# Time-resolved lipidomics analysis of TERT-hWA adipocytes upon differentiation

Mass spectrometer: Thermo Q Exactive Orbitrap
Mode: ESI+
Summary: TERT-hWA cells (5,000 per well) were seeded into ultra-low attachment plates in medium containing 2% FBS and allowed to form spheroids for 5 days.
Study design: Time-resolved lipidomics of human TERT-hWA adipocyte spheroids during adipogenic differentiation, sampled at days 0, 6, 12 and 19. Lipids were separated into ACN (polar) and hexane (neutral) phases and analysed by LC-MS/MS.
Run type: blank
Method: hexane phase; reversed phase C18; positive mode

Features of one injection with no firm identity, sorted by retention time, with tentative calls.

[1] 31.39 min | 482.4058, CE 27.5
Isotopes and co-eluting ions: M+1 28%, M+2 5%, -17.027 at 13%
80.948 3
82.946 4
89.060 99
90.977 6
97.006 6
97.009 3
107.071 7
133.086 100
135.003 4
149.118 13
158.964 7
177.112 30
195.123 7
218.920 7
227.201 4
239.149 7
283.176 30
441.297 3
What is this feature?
Likely formula C25H52O7 ([M+NH4]+, ion C25H56NO7+).
Ranked candidates for C25H52O7 [M+NH4]+: CCCCCCCCCCCCCOCCOCCOCCOCCOCCOCCO (27%) | CCCCCCCCCCCC(C)OCCOCCOCCOCCOCCOCCO (in silico) (8%) | other (65%)
Peaks: m/z 283.176 C12H27O7+ | m/z 239.149 C10H23O6+ | m/z 227.201 C14H27O2+ | m/z 195.123 C8H19O5+ | m/z 149.118 C7H17O3+ | m/z 107.071 C4H11O3+

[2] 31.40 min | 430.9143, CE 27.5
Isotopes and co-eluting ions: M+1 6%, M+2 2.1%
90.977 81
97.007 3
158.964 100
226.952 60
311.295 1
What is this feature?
Reads as salt cluster ion (C6H6O12Na7+).

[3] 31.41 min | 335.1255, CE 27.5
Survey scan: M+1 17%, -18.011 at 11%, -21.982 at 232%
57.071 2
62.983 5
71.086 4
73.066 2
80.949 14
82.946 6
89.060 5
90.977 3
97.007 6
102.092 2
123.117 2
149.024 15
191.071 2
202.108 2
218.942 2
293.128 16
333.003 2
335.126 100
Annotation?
The ion is C19H20NaO4+. Another ion of the same compound would help confirm this.

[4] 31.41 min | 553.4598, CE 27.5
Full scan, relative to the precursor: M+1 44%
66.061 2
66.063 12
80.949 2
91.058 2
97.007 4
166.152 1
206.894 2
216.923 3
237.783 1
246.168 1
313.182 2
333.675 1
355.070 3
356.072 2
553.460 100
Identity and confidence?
The ion is C35H62NaO3+. Another ion of the same compound would help confirm this.

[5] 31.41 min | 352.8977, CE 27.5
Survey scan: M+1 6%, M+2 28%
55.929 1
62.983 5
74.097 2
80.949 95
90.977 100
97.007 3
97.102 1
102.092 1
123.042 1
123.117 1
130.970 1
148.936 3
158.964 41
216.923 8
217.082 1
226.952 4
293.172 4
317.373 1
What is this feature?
Reads as inorganic or metal-containing ion.

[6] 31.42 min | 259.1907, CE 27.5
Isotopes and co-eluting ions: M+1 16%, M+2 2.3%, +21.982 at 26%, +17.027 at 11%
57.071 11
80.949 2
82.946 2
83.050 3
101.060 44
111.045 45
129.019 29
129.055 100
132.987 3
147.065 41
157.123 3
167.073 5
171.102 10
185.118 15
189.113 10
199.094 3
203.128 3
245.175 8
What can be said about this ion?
Likely formula C14H26O4 ([M+H]+, ion C14H27O4+).
Ranked candidates for C14H26O4 [M+H]+: Diisobutyl adipate, CC(C)COC(=O)CCCCC(=O)OCC(C)C (30%) | dibutyladipate, CCCCOC(=O)CCCCC(=O)OCCCC (21%) | other (49%)
Peaks: m/z 245.175 C13H25O4+ (CH2 lost) | m/z 189.113 C9H17O4+ (C5H10 lost) | m/z 185.118 C10H17O3+ (C4H10O lost) | m/z 171.102 C9H15O3+ (C5H12O lost) | m/z 147.065 C6H11O4+ | m/z 129.055 C6H9O3+ | m/z 111.045 C6H7O2+ | m/z 101.060 C5H9O2+ | m/z 57.071 C4H9+

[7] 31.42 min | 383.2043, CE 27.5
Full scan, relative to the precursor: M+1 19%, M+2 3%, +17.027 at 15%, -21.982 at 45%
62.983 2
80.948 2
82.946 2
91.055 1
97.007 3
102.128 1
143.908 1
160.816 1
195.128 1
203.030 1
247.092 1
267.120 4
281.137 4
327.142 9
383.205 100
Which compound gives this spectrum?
Likely Tributyl citrate, CCCCOC(=O)CC(O)(CC(=O)OCCCC)C(=O)OCCCC (C18H32O7, [M+Na]+). Likely class: Carboxylic acids and derivatives. A better scan would help confirm this.
Ranked candidates for C18H32O7 [M+Na]+: Tributyl citrate, CCCCOC(=O)CC(O)(CC(=O)OCCCC)C(=O)OCCCC (82%) | tris(2-methylpropyl) 2-hydroxypropane-1,2,3-tricarboxylate, CC(C)COC(=O)CC(O)(CC(=O)OCC(C)C)C(=O)OCC(C)C (5%) | other (13%)
Peaks: m/z 383.205 C18H32NaO7+ precursor | m/z 327.142 C14H24NaO7+ (C4H8 lost) | m/z 281.137 C13H22NaO5+ | m/z 267.120 C12H20NaO5+ | m/z 91.055 C7H7+

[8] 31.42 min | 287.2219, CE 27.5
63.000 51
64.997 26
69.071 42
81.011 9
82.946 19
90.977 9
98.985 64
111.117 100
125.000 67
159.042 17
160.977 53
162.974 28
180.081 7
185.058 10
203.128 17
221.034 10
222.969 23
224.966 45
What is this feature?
Likely formula C16H30O4 ([M+H]+, ion C16H31O4+). Much of the strong signal is not assigned to this ion. The spectrum may be mixed.
